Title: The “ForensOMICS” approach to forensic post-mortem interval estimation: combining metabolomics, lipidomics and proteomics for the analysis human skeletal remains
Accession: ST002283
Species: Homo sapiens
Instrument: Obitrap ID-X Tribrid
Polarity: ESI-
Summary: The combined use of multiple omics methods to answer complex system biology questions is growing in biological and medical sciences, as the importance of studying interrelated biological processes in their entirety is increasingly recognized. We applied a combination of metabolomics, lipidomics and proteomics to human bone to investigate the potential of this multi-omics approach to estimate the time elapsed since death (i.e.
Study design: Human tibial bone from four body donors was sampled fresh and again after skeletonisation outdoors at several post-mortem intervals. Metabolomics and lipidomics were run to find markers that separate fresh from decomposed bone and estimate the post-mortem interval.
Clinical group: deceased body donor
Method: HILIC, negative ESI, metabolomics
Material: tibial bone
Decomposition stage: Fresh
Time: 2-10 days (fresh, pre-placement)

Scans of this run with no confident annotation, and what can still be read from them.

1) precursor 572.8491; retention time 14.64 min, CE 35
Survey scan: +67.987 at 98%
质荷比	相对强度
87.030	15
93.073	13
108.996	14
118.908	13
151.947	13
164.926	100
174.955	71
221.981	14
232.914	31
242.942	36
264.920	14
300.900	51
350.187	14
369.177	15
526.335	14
Likely inorganic or metal-containing ion.

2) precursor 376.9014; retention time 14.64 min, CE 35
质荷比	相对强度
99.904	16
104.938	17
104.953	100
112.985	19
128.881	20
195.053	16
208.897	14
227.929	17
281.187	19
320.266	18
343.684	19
Likely inorganic or metal-containing ion. The spectrum may be mixed.

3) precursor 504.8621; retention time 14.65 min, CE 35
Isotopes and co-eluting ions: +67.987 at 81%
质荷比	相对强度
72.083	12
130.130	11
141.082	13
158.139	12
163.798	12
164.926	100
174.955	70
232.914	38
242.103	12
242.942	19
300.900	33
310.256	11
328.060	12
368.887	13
Likely inorganic or metal-containing ion.

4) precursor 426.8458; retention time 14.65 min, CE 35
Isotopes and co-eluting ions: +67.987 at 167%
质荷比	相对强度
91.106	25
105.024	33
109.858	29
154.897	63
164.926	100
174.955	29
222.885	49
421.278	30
Likely inorganic or metal-containing ion.

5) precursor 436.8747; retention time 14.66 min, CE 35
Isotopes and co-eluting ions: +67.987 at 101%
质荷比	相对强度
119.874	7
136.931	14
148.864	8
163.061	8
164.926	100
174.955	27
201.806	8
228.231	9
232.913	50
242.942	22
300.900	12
Likely inorganic or metal-containing ion.

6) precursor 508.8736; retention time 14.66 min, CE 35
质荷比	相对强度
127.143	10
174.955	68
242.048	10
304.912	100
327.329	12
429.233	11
Likely inorganic or metal-containing ion. This scan alone may not settle the call. The spectrum may be mixed.

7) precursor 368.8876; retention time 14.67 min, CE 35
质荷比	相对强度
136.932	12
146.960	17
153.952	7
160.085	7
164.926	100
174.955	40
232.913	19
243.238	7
Likely inorganic or metal-containing ion. The spectrum may be mixed.

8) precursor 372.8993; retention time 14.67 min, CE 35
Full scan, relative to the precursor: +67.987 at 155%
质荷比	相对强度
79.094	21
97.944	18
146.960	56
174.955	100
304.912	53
Likely inorganic or metal-containing ion.

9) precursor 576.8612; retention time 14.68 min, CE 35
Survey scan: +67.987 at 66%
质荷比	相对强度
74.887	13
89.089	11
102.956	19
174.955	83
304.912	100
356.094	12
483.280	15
Likely inorganic or metal-containing ion.

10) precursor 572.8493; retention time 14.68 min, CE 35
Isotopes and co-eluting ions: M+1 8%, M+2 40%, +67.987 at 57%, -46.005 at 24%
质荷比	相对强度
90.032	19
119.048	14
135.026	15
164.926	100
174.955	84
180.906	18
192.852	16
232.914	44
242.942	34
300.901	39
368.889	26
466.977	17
Likely inorganic or metal-containing ion.

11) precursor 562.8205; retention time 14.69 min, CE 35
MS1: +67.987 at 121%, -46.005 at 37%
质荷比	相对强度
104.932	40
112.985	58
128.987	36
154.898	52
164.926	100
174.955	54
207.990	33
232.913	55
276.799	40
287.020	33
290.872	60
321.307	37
Likely inorganic or metal-containing ion.

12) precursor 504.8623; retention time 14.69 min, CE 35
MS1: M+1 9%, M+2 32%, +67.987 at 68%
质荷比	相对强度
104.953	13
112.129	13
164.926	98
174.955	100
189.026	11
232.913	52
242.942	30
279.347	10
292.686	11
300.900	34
Likely inorganic or metal-containing ion.

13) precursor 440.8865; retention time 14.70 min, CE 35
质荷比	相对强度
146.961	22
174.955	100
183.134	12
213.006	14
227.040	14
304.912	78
Likely inorganic or metal-containing ion. This scan alone may not settle the call. The spectrum may be mixed.

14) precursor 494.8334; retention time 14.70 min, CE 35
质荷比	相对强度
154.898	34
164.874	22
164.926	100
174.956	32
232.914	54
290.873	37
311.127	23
Likely inorganic or metal-containing ion. The spectrum may be mixed.

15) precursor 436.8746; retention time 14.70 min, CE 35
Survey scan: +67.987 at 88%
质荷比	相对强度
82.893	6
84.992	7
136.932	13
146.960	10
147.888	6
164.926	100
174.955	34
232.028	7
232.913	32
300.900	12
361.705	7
Likely inorganic or metal-containing ion.

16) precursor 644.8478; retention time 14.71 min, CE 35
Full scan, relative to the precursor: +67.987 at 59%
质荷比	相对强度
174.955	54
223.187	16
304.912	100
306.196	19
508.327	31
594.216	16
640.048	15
Likely inorganic or metal-containing ion.

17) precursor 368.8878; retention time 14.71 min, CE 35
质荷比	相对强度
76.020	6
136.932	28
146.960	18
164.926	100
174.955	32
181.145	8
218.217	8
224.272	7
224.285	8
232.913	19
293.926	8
Likely inorganic or metal-containing ion. The spectrum may be mixed.

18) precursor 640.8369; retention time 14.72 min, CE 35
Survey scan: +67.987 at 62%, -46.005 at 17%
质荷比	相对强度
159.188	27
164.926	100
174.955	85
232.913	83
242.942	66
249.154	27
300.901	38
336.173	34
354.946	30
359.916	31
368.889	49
Likely inorganic or metal-containing ion.

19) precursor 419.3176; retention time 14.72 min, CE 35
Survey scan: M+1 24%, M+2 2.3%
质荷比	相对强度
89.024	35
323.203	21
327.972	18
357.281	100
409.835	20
Formula candidates: C26H43O4- (54% of fragment height). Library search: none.

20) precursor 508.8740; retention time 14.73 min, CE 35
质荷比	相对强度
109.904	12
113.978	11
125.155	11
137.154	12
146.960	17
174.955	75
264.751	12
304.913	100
Likely inorganic or metal-containing ion. The spectrum may be mixed.

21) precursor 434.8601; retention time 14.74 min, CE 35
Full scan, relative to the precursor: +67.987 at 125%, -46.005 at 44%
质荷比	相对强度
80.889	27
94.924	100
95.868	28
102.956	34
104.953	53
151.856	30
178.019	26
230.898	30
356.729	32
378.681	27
Likely inorganic or metal-containing ion.

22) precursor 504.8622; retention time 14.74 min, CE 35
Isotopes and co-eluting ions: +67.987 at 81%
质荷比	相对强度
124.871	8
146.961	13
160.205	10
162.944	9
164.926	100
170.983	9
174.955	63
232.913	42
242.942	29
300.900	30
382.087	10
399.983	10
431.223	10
Likely inorganic or metal-containing ion.

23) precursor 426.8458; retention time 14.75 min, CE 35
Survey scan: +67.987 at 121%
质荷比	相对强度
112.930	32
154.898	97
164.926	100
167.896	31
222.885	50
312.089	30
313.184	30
Likely inorganic or metal-containing ion.

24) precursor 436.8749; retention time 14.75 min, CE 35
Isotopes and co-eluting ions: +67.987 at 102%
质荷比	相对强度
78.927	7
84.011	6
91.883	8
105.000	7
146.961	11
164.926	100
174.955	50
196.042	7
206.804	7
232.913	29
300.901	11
Likely inorganic or metal-containing ion.

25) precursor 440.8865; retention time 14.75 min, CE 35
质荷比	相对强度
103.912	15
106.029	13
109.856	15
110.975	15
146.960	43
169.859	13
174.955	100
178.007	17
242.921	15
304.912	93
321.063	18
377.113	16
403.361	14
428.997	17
Likely inorganic or metal-containing ion. This scan alone may not settle the call. The spectrum may be mixed.
